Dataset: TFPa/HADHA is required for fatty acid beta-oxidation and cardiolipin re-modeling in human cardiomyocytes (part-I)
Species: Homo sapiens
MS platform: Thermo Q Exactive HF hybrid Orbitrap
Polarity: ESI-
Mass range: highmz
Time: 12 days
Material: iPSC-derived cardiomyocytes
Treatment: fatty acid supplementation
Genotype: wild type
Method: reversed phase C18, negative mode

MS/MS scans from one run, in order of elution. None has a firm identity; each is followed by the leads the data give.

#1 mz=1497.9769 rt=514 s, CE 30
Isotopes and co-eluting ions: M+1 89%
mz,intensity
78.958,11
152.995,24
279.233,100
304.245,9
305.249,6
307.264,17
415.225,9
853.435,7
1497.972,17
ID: Tentative composition C83H144NaO17P2-. Another ion of the same compound would help confirm this. Estimated probability 0.78.
Fragment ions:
  m/z 1497.972 precursor
  m/z 307.264 C20H35O2-
  m/z 305.249 C20H33O2-
  m/z 279.233 C18H31O2-

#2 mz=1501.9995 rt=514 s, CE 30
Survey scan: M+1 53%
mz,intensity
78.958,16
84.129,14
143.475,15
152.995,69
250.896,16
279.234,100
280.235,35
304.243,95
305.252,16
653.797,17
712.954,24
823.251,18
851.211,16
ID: Tentative composition C85H145O17P2-. What was isolated is the M+2 isotope of that ion.

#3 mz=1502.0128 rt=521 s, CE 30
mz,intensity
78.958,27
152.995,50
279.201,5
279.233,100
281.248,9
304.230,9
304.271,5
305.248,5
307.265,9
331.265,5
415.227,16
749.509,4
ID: Tentative composition C85H147O17P2-. Estimated probability 0.55.
Fragment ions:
  m/z 331.265 C22H35O2-
  m/z 307.265 C20H35O2-
  m/z 305.248 C20H33O2-
  m/z 281.248 C18H33O2-
  m/z 279.233 C18H31O2-
